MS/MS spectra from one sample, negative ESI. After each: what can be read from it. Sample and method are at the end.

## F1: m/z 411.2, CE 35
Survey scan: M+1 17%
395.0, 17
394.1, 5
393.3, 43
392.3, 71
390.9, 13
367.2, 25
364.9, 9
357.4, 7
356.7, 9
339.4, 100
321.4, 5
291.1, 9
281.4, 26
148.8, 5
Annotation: Tentative composition C20H34F3O5-. Another ion of the same compound would help confirm this. RT = 96.5 min

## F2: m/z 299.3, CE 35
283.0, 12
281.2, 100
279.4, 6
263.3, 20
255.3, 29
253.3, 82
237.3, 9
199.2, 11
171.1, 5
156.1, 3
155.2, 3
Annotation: Tentative composition C18H35O3-. A better scan would help confirm this. RT = 96.5 min

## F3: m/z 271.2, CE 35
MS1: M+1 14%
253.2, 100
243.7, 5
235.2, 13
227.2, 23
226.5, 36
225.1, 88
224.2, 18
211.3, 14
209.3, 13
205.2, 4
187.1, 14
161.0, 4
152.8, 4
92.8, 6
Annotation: Tentative composition C16H31O3-. A better scan would help confirm this. RT = 96.6 min

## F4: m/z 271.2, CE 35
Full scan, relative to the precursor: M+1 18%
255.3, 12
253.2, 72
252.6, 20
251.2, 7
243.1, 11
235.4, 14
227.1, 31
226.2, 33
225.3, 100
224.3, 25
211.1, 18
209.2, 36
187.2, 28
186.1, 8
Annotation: Tentative composition C16H31O3-. A better scan would help confirm this. RT = 96.7 min

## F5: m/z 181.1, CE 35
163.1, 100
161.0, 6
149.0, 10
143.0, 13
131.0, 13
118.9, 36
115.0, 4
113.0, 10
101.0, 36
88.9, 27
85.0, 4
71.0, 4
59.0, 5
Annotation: Tentative composition C6H13O6-. A better scan would help confirm this. RT = 96.8 min

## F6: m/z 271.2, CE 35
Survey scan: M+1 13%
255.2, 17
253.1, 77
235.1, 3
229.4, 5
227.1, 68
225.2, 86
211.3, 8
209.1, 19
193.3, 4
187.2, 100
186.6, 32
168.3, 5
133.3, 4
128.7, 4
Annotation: Tentative composition C16H31O3-. A better scan would help confirm this. RT = 97.0 min

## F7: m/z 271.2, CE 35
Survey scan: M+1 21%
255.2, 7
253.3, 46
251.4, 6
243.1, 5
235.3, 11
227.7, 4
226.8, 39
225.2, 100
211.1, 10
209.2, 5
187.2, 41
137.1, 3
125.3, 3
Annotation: The ion is C16H31O3-. A better scan would help confirm this. RT = 97.1 min

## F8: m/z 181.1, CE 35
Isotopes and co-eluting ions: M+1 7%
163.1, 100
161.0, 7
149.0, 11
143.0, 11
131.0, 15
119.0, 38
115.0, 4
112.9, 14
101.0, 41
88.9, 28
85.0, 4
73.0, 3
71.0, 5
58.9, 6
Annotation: The ion is C6H13O6-. A better scan would help confirm this. RT = 97.2 min

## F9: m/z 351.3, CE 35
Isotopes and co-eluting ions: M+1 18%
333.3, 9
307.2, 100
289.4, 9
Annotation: Tentative composition C21H35O4-. A better scan would help confirm this. RT = 97.2 min

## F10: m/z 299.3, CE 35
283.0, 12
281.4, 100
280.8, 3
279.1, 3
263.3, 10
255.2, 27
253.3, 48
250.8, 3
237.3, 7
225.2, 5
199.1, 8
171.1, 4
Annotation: Tentative composition C18H35O3-. A better scan would help confirm this. RT = 97.2 min

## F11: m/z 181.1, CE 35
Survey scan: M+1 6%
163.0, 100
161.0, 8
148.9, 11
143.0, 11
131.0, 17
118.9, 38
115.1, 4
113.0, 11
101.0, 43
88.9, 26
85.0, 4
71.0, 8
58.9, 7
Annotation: The ion is C6H13O6-. A better scan would help confirm this. RT = 97.3 min

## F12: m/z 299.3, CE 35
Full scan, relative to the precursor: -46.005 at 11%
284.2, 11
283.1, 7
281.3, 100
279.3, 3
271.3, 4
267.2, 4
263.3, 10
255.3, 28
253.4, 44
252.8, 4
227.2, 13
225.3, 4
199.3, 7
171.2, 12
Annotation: Tentative composition C18H35O3-. A better scan would help confirm this. RT = 97.4 min

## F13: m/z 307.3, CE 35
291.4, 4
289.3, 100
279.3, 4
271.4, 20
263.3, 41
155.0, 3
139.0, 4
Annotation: The ion is C20H35O2-. A better scan would help confirm this. RT = 97.5 min

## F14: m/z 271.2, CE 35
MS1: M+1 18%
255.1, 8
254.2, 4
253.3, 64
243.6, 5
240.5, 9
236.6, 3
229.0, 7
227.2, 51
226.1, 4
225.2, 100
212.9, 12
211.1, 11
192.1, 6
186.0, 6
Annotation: The ion is C16H31O3-. A better scan would help confirm this. RT = 97.5 min

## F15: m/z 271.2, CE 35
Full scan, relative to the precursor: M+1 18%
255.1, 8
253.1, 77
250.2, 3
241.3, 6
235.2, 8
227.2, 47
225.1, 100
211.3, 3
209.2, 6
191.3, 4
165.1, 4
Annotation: The ion is C16H31O3-. A better scan would help confirm this. RT = 97.6 min

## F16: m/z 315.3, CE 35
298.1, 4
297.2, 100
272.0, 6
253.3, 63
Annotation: Tentative composition C18H35O4-. A better scan would help confirm this. RT = 97.6 min

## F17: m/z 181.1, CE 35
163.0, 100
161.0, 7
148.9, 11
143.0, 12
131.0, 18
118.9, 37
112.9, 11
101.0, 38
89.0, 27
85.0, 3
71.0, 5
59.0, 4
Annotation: Tentative composition C6H13O6-. A better scan would help confirm this. RT = 97.6 min

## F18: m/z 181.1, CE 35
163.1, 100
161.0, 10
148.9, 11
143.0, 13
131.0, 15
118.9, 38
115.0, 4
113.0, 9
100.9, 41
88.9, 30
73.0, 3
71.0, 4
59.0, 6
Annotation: Tentative composition C6H13O6-. A better scan would help confirm this. RT = 97.7 min

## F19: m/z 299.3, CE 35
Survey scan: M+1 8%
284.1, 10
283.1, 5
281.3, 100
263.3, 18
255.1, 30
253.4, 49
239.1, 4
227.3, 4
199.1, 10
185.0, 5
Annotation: Tentative composition C18H35O3-. A better scan would help confirm this. RT = 97.7 min

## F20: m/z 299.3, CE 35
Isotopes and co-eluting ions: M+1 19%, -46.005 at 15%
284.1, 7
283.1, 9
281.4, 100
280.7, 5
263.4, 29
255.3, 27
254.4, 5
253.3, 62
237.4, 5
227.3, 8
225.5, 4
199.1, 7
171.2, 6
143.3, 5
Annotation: Tentative composition C18H35O3-. A better scan would help confirm this. RT = 97.9 min

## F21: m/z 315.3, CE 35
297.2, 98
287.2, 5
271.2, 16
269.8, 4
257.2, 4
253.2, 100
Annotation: Tentative composition C18H35O4-. A better scan would help confirm this. RT = 98.0 min

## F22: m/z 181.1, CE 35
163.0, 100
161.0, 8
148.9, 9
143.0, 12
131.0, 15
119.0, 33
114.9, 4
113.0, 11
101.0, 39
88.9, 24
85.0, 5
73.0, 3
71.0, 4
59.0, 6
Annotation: The ion is C6H13O6-. A better scan would help confirm this. RT = 98.2 min

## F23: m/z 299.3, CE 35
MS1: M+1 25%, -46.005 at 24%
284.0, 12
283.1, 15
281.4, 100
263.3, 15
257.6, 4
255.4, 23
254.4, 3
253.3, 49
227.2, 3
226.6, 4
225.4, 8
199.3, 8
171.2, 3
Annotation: Tentative composition C18H35O3-. A better scan would help confirm this. RT = 98.2 min

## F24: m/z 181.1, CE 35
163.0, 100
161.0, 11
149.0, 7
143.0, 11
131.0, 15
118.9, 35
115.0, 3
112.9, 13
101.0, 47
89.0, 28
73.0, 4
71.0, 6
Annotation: The ion is C6H13O6-. A better scan would help confirm this. RT = 98.3 min

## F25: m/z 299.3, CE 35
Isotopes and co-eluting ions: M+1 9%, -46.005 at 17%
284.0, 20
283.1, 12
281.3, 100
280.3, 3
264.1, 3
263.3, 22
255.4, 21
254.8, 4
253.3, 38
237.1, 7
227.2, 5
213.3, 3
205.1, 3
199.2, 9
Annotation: Tentative composition C18H35O3-. A better scan would help confirm this. RT = 98.4 min

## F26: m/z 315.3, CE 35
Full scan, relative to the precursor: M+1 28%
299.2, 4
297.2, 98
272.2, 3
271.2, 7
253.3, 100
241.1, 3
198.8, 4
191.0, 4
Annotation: Tentative composition C18H35O4-. A better scan would help confirm this. RT = 98.5 min

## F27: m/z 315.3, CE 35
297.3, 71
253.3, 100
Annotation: Tentative composition C18H35O4-. A better scan would help confirm this. RT = 98.5 min

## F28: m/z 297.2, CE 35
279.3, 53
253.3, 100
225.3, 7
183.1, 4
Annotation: The ion is C18H33O3-. A better scan would help confirm this. RT = 98.5 min

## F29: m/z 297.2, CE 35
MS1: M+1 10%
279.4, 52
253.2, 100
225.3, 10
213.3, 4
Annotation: The ion is C18H33O3-. A better scan would help confirm this. RT = 98.6 min

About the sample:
Listed for the study as a whole: Petroselinum crispum, blank sample
Acquired on: LTQ-FT (Thermo Fisher Scientific)
Sample: treatment: cultivation shelf grown; cultivar: Paramount; organism: Petroselinum crispum; tissue: root
Title: LC-MS analysis of parsley
